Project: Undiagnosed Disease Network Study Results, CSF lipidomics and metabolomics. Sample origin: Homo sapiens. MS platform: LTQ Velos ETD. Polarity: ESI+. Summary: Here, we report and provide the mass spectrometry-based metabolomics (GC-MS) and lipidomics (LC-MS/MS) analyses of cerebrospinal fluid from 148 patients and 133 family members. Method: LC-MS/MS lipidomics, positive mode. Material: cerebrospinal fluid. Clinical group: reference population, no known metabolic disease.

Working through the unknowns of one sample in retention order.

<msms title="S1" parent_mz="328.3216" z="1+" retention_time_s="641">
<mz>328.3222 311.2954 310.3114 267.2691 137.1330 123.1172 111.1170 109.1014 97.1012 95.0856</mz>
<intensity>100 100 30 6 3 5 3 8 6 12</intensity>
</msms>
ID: Likely NAE 18:0, CCCCCCCCCCCCCCCCCC(=O)NCCO or a close isomer (C20H41NO2, [M+H]+). Confidence 0.70.
Ranked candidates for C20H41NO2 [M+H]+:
  NAE 18:0, CCCCCCCCCCCCCCCCCC(=O)NCCO (0.70)
  something else (0.30)
Assigned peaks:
  95.0856 = C7H11+
  97.1012 = C7H13+
  109.1014 = C8H13+
  123.1172 = C9H15+
  267.2691 = C18H35O+
  310.3114 = C20H40NO+
  311.2954 = C20H39O2+
  328.3222 = precursor

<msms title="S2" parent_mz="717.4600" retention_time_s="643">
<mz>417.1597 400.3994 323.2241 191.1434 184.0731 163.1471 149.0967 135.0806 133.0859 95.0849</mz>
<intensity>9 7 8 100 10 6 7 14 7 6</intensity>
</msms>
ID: Ion formula probably C42H61N4O6+. Confidence 0.72.
Ranked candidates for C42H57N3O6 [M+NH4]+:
  Antioxidant TH-1790, Cc1cc(C(C)(C)C)c(O)c(C)c1Cn1c(=O)n(Cc2c(C)cc(C(C)(C)C)c(O)c2C)c(=O)n(Cc2c(C)cc(C(C)(C)C)c(O)c2C)c1=O (0.30)
  Cc1cc(C(C)(C)C)c(C)c(O)c1Cn1c(=O)n(Cc2c(C)cc(C(C)(C)C)c(C)c2O)c(=O)n(Cc2c(C)cc(C(C)(C)C)c(C)c2O)c1=O (0.08)
  Cc1cc(Cn2c(=O)n(Cc3cc(C)c(O)c(CC(C)(C)C)c3)c(=O)n(Cc3cc(C)c(O)c(CC(C)(C)C)c3)c2=O)cc(CC(C)(C)C)c1O (0.04)
  Cc1cc(C(C)(C)C)c(O)c(C)c1Cn1c(=O)n(Cc2c(C)cc(C(C)(C)C)c(O)c2C)c(=O)n(Cc2c(C)cc(O)c(C(C)(C)C)c2C)c1=O (0.04)
  Cc1cc(Cn2c(=O)n(Cc3cc(C)c(C(C)(C)C)c(O)c3C)c(=O)n(Cc3cc(C)c(C(C)(C)C)c(O)c3C)c2=O)c(C)c(O)c1C(C)(C)C (0.03)
  something else (0.51)
Assigned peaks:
  95.0849 = C7H11+
  135.0806 = C9H11O+
  149.0967 = C10H13O+
  191.1434 = C13H19O+
  323.2241 = C20H27N4+

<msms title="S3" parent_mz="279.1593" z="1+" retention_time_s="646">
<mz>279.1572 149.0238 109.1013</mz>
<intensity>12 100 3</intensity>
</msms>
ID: Likely formula C16H22O4 ([M+H]+, ion C16H23O4+). This scan alone may not settle the call. Confidence 0.78.
Ranked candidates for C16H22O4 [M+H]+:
  Dibutyl phthalate, CCCCOC(=O)c1ccccc1C(=O)OCCCC (0.25)
  Diisobutyl phthalate, CC(C)COC(=O)c1ccccc1C(=O)OCC(C)C (0.05)
  Octyl hydrogen phthalate, CCCCCCCCOC(=O)c1ccccc1C(=O)O (0.04)
  something else (0.66)
Assigned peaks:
  149.0238 = C8H5O3+
  279.1572 = precursor

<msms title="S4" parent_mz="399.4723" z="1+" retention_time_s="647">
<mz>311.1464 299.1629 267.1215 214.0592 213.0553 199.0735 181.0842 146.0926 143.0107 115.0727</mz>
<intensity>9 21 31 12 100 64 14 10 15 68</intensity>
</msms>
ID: Small ions: 146.0926 C5H12N3O2+. Formula: undetermined. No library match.

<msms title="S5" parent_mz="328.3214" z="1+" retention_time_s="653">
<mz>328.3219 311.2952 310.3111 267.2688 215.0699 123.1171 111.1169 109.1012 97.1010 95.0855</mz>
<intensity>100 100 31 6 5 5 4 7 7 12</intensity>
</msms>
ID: Likely NAE 18:0, CCCCCCCCCCCCCCCCCC(=O)NCCO or a close isomer (C20H41NO2, [M+H]+). Confidence 0.70.
Ranked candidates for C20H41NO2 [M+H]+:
  NAE 18:0, CCCCCCCCCCCCCCCCCC(=O)NCCO (0.70)
  something else (0.30)
Assigned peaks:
  95.0855 = C7H11+
  97.1010 = C7H13+
  109.1012 = C8H13+
  123.1171 = C9H15+
  267.2688 = C18H35O+
  310.3111 = C20H40NO+
  311.2952 = C20H39O2+
  328.3219 = precursor

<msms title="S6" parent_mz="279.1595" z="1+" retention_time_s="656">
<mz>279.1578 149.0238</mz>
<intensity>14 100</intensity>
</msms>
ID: [M+H]+ of C16H22O4; a weak lead is Dibutyl phthalate, CCCCOC(=O)c1ccccc1C(=O)OCCCC or something close to it. Confidence 0.52.
Ranked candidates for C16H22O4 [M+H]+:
  Dibutyl phthalate, CCCCOC(=O)c1ccccc1C(=O)OCCCC (0.52)
  Diisobutyl phthalate, CC(C)COC(=O)c1ccccc1C(=O)OCC(C)C (0.06)
  MEHP, CCCCC(CC)COC(=O)c1ccccc1C(=O)O (0.04)
  Octyl hydrogen phthalate, CCCCCCCCOC(=O)c1ccccc1C(=O)O (0.04)
  something else (0.34)
Assigned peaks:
  149.0238 = C8H5O3+
  279.1578 = precursor

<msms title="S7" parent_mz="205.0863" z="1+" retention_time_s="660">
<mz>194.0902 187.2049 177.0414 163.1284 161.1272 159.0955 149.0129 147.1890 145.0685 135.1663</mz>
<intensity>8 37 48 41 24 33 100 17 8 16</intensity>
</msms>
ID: Ion formula probably C12H13O3+. This scan alone may not settle the call. Much of the strong signal is not assigned to this ion.

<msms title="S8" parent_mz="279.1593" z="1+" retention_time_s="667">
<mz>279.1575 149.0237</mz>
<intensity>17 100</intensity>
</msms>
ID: Likely formula C16H22O4 ([M+H]+, ion C16H23O4+). Likely class: Benzene and substituted derivatives. Confidence 0.85.
Ranked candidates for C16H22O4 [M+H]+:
  Dibutyl phthalate, CCCCOC(=O)c1ccccc1C(=O)OCCCC (0.30)
  Octyl hydrogen phthalate, CCCCCCCCOC(=O)c1ccccc1C(=O)O (0.07)
  Diisobutyl phthalate, CC(C)COC(=O)c1ccccc1C(=O)OCC(C)C (0.07)
  something else (0.56)
Assigned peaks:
  149.0237 = C8H5O3+
  279.1575 = precursor

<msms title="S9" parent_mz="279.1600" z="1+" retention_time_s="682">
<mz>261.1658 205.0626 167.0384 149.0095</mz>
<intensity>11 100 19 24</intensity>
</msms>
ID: Ion formula probably C16H23O4+. This scan alone may not settle the call. Much of the strong signal is not assigned to this ion.

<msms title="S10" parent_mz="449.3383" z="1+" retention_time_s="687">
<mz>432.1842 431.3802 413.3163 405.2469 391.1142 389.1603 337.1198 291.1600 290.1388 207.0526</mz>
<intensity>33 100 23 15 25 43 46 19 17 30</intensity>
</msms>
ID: Ion formula probably C26H45N2O4+. This scan alone may not settle the call.

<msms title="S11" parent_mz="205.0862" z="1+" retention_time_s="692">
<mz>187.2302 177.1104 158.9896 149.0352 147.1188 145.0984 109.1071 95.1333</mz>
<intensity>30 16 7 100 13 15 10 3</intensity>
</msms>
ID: Ion formula probably C12H13O3+. This scan alone may not settle the call. Much of the strong signal is not assigned to this ion.

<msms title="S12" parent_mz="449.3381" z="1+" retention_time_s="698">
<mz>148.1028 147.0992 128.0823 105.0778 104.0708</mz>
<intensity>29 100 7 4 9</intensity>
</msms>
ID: Ion formula probably C26H45N2O4+. This scan alone may not settle the call. Much of the strong signal is not assigned to this ion.

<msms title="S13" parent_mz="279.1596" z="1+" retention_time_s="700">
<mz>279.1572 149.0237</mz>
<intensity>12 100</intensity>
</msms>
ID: [M+H]+ of C16H22O4; a weak lead is Dibutyl phthalate, CCCCOC(=O)c1ccccc1C(=O)OCCCC or something close to it. Confidence 0.52.
Ranked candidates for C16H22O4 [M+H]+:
  Dibutyl phthalate, CCCCOC(=O)c1ccccc1C(=O)OCCCC (0.36)
  Octyl hydrogen phthalate, CCCCCCCCOC(=O)c1ccccc1C(=O)O (0.07)
  Diisobutyl phthalate, CC(C)COC(=O)c1ccccc1C(=O)OCC(C)C (0.06)
  something else (0.51)
Assigned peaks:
  149.0237 = C8H5O3+
  279.1572 = precursor

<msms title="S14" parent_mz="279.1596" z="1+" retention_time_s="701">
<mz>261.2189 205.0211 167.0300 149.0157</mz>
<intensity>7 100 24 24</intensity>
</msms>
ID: Composition C16H23O4+; not identified further. This scan alone may not settle the call. Much of the strong signal is not assigned to this ion.

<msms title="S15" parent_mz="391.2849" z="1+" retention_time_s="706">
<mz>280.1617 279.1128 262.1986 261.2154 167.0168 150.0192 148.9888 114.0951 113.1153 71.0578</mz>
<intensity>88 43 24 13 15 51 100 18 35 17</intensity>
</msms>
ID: Ion formula probably C24H39O4+. This scan alone may not settle the call. Much of the strong signal is not assigned to this ion.
